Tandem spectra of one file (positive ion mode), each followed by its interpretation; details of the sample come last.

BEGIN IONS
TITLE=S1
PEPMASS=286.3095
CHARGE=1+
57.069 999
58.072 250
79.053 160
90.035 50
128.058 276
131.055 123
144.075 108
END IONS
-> Tentative composition C18H40NO+. This scan alone may not settle the call. Confidence 0.78. tR 2.3 min.

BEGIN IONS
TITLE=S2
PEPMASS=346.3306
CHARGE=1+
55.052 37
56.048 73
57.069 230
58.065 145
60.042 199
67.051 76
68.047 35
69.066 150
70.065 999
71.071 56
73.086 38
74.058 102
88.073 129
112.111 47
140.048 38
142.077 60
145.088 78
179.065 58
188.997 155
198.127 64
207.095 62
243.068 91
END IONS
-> [M+H]+ of C20H43NO3; a weak lead is 2-[2-(2-hydroxyethoxy)ethyl-tetradecylamino]ethanol, CCCCCCCCCCCCCCN(CCO)CCOCCO or something close to it. Confidence 0.51. tR 2.3 min.
Ranked candidates for C20H43NO3 [M+H]+: 2-[2-(2-hydroxyethoxy)ethyl-tetradecylamino]ethanol, CCCCCCCCCCCCCCN(CCO)CCOCCO (44%) | 2-[2-hydroxyethyl(2-tetradecoxyethyl)amino]ethanol, CCCCCCCCCCCCCCOCCN(CCO)CCO (25%) | none of these (31%)

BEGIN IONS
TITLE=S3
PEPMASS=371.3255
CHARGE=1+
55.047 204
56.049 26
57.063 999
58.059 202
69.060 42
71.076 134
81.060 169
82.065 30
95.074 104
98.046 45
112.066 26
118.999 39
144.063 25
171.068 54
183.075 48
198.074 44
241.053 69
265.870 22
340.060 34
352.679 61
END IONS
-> Composition C21H43N2O3+; not identified further. This scan alone may not settle the call. Much of the strong signal is not assigned to this ion. tR 2.4 min.

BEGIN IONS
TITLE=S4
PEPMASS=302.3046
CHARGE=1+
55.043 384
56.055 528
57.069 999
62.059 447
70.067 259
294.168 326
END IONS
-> Tentative composition C18H40NO2+. Confidence 0.77. tR 2.3 min.
Ranked candidates for C18H39NO2 [M+H]+: 2,2'-(Tetradecylimino)diethanol, CCCCCCCCCCCCCCN(CCO)CCO (28%) | none of these (72%)

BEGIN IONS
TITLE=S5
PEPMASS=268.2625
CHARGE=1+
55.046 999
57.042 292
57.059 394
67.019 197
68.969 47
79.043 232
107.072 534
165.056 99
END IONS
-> Composition C17H34NO+; not identified further. This scan alone may not settle the call. Much of the strong signal is not assigned to this ion. tR 2.4 min.

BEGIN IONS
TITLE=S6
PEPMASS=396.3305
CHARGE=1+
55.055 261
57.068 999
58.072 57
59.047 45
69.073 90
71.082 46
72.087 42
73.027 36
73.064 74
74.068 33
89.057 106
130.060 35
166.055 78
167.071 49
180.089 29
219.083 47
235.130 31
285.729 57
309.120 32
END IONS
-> Tentative composition C20H46NO6+. Confidence 0.68. tR 2.4 min.
Ranked candidates for C20H42O6 [M+NH4]+: 2-[2-[2-[2-(2-decoxyethoxy)ethoxy]ethoxy]ethoxy]ethanol, CCCCCCCCCCOCCOCCOCCOCCOCCO (16%) | CCCCC(CC)CCCOCCOCCOCCOCCOCCO (6%) | CCCCCCC(C)CCOCCOCCOCCOCCOCCO (4%) | none of these (74%)

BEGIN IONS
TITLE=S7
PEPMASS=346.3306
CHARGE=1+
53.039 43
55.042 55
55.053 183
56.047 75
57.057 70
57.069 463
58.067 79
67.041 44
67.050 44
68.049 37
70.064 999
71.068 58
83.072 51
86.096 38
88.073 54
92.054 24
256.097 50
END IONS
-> Likely formula C20H43NO3 ([M+H]+, ion C20H44NO3+). Confidence 0.86. tR 2.3 min.
Ranked candidates for C20H43NO3 [M+H]+: 2-[2-(2-hydroxyethoxy)ethyl-tetradecylamino]ethanol, CCCCCCCCCCCCCCN(CCO)CCOCCO (44%) | 2-[2-hydroxyethyl(2-tetradecoxyethyl)amino]ethanol, CCCCCCCCCCCCCCOCCN(CCO)CCO (25%) | none of these (31%)

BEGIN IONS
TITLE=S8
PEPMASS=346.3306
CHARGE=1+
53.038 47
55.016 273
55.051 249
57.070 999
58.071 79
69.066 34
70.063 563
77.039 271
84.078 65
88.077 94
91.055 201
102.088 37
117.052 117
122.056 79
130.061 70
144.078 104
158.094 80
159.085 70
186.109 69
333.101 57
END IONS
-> Tentative composition C20H44NO3+. Confidence 0.76. tR 2.3 min.
Ranked candidates for C20H40O3 [M+NH4]+: Glycol stearate, CCCCCCCCCCCCCCCCCC(=O)OCCO (19%) | 15-hydroxyicosanoic acid, CCCCCC(O)CCCCCCCCCCCCCC(=O)O (6%) | ethyl 10-hydroxyoctadecanoate, CCCCCCCCC(O)CCCCCCCCC(=O)OCC (4%) | none of these (71%)

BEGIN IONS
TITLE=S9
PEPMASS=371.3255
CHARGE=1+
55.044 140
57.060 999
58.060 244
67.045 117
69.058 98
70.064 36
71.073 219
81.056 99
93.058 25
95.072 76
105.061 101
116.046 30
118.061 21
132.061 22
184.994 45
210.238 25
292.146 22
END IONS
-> Composition C21H43N2O3+; not identified further. This scan alone may not settle the call. Much of the strong signal is not assigned to this ion. tR 2.4 min.

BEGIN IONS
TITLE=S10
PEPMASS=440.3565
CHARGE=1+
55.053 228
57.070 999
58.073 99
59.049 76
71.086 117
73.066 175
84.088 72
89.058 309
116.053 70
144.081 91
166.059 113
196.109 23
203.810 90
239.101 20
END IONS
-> Likely formula C22H46O7 ([M+NH4]+, ion C22H50NO7+). Likely class: Organooxygen compounds. Confidence 0.81. tR 2.4 min.
Ranked candidates for C22H46O7 [M+NH4]+: CCCCCCCCCCOCCOCCOCCOCCOCCOCCO (50%) | none of these (50%)

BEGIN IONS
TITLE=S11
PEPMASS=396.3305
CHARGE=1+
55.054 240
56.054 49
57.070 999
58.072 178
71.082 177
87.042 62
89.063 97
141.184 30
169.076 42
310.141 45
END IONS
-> Likely formula C20H42O6 ([M+NH4]+, ion C20H46NO6+). This scan alone may not settle the call. Confidence 0.71. tR 2.4 min.
Ranked candidates for C20H42O6 [M+NH4]+: 2-[2-[2-[2-(2-decoxyethoxy)ethoxy]ethoxy]ethoxy]ethanol, CCCCCCCCCCOCCOCCOCCOCCOCCO (27%) | 2-[2-[12-[2-(2-hydroxyethoxy)ethoxy]dodecoxy]ethoxy]ethanol, OCCOCCOCCCCCCCCCCCCOCCOCCO (6%) | none of these (67%)

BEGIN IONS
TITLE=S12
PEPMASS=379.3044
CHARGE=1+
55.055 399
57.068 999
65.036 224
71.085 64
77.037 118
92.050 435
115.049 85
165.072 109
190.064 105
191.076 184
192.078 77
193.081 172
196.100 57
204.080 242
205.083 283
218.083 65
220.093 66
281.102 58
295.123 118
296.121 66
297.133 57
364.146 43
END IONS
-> Tentative composition C20H43O6+. This ion alone may not settle the call. tR 2.4 min.

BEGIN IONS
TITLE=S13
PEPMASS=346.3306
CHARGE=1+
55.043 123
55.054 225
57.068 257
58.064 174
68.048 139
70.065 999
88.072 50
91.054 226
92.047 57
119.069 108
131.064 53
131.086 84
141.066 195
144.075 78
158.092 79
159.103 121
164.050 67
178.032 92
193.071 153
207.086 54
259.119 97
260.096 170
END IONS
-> [M+H]+ of C20H43NO3; a weak lead is 2-[2-(2-hydroxyethoxy)ethyl-tetradecylamino]ethanol, CCCCCCCCCCCCCCN(CCO)CCOCCO or something close to it. This scan alone may not settle the call. Confidence 0.50. tR 2.3 min.

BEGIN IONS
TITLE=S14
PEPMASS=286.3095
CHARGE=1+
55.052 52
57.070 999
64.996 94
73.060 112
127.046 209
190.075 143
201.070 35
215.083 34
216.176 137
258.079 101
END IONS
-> Tentative composition C18H40NO+. This scan alone may not settle the call. Confidence 0.81. tR 2.3 min.

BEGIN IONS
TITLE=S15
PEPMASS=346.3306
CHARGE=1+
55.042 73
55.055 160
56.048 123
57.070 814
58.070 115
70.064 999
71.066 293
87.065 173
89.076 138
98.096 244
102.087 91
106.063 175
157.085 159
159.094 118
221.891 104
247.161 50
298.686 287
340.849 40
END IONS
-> Tentative composition C20H44NO3+. Likely class: Fatty Acyls. Confidence 0.76. tR 2.3 min.

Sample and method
Organism: Antarctic bacteria
Acquired on: Agilent QTOF
This injection: medium: M2; treatment: sodium nitroprusside (SNP)
Title: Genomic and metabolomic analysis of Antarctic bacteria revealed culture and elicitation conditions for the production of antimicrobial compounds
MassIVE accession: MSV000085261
